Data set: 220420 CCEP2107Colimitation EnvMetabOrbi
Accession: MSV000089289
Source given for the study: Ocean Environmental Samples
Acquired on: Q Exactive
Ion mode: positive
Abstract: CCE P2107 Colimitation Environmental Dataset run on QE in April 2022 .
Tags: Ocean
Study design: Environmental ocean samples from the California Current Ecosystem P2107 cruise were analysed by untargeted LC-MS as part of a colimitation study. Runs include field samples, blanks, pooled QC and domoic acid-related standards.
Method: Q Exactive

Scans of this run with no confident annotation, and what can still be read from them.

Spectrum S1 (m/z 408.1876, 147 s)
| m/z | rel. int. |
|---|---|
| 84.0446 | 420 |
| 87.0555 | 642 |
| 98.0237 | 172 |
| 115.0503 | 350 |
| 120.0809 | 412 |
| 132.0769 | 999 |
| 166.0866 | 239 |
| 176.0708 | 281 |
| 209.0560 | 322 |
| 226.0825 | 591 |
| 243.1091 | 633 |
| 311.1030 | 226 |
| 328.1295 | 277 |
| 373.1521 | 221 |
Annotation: Likely Asn-Gln-Phe, NC(=O)CCC(NC(=O)C(N)CC(N)=O)C(=O)NC(Cc1ccccc1)C(=O)O or a close isomer (C18H25N5O6, [M+H]+). Class: Polypeptides. (p = 0.74).
Candidates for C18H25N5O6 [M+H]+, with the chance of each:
74% Asn-Gln-Phe, NC(=O)CCC(NC(=O)C(N)CC(N)=O)C(=O)NC(Cc1ccccc1)C(=O)O
26% something else
Assigned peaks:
84.0446 C4H6NO+
87.0555 C3H7N2O+
98.0237 C4H4NO2+
115.0503 C4H7N2O2+
120.0809 C8H10N+
132.0769 C4H10N3O2+
166.0866 C9H12NO2+
176.0708 C10H10NO2+
209.0560 C9H9N2O4+
226.0825 C9H12N3O4+
243.1091 C9H15N4O4+
311.1030 C17H15N2O4+ (CH11N3O2 lost)
328.1295 C17H18N3O4+ (CH8N2O2 lost)
373.1521 C18H21N4O5+ (H2O + NH3 lost)

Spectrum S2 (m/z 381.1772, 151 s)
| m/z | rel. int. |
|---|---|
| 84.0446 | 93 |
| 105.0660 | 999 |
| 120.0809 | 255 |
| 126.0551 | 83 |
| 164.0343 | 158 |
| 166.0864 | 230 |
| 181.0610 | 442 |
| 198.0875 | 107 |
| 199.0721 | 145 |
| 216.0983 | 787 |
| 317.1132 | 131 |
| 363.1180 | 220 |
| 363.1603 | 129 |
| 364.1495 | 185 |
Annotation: [M+H]+ of C17H24N4O6; a weak lead is Ser-Gln-Phe, NC(=O)CCC(NC(=O)C(N)CO)C(=O)NC(Cc1ccccc1)C(=O)O or something close to it. Class: Polypeptides. (p = 0.69).
Candidates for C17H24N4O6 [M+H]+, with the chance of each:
69% Ser-Gln-Phe, NC(=O)CCC(NC(=O)C(N)CO)C(=O)NC(Cc1ccccc1)C(=O)O
31% something else
Assigned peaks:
84.0446 C4H6NO+
105.0660 C3H9N2O2+
120.0809 C8H10N+
126.0551 C6H8NO2+
164.0343 C8H6NO3+
166.0864 C9H12NO2+
181.0610 C8H9N2O3+
198.0875 C8H12N3O3+
199.0721 C8H11N2O4+
216.0983 C8H14N3O4+
317.1132 C16H17N2O5+ (CH8N2O lost)

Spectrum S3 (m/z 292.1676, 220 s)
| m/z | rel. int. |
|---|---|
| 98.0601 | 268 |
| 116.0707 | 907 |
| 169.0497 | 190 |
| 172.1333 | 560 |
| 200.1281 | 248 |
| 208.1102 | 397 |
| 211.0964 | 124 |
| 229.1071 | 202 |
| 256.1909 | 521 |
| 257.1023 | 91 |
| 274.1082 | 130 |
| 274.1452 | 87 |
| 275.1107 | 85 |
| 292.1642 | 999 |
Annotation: Tentative composition C15H22N3O3+. (p = 0.63).
Assigned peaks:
98.0601 C5H8NO+
116.0707 C5H10NO2+
172.1333 C9H18NO2+
200.1281 C10H18NO3+ (C5H4N2 lost)
208.1102 C12H16O3+•
211.0964 C9H13N3O3+•
292.1642 C15H22N3O3+ precursor

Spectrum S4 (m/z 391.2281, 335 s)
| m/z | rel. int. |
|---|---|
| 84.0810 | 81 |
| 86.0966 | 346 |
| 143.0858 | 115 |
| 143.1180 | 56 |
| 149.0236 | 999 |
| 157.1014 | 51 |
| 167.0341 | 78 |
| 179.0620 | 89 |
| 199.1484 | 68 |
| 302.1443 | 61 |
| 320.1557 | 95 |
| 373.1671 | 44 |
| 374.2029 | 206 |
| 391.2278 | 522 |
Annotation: Precursor loses NH3 to 374.2029. Small ions: 157.1014 C12H13+, 143.1180 C7H15N2O+, 143.0858 C11H11+, 86.0966 C5H12N+, 84.0810 C5H10N+. Often a marker: 86.0966 (leucine or isoleucine immonium); isomers are possible.

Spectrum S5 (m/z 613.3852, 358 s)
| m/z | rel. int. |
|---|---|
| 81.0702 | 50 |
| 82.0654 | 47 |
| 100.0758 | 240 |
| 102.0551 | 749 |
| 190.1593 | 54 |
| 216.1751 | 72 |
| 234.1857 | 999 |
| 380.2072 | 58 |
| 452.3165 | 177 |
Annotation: Tentative composition C35H53N2O7+. (p = 0.82).
Assigned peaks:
81.0702 C6H9+
82.0654 C5H8N+
100.0758 C5H10NO+
102.0551 C4H8NO2+
190.1593 C13H20N+
216.1751 C15H22N+
234.1857 C15H24NO+
380.2072 C20H30NO6+
452.3165 C29H42NO3+

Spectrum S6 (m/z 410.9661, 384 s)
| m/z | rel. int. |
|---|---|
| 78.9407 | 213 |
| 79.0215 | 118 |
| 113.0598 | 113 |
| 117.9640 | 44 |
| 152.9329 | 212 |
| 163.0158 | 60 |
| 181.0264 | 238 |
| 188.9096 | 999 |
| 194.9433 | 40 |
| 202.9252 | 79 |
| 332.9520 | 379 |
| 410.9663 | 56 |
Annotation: Likely inorganic or metal-containing ion. (p = 0.80)

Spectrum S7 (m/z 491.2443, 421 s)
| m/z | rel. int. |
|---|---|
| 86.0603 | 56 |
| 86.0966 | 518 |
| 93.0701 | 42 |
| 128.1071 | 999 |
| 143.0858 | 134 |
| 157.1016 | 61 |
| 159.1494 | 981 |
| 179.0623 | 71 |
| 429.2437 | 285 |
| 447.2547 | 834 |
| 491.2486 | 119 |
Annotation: Precursor loses CO2 to 447.2547. Small ions: 159.1494 C8H19N2O+, 157.1016 C12H13+, 143.0858 C11H11+, 128.1071 C7H14NO+, 86.0966 C5H12N+, 86.0603 C4H8NO+. Often a marker: 86.0966 (leucine or isoleucine immonium); isomers are possible.

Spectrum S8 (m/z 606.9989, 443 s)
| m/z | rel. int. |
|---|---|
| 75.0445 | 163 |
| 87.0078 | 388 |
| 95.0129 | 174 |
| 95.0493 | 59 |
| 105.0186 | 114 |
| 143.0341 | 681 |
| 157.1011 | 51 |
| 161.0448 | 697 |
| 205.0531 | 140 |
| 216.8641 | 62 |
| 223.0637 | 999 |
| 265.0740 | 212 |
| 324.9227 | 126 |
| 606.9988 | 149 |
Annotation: Small ions: 161.0448 C6H9O5+, 157.1011 C12H13+, 143.0341 C6H7O4+, 105.0186 C3H5O4+, 95.0493 C6H7O+, 95.0129 C5H3O2+, 87.0078 C3H3O3+, 75.0445 C3H7O2+.
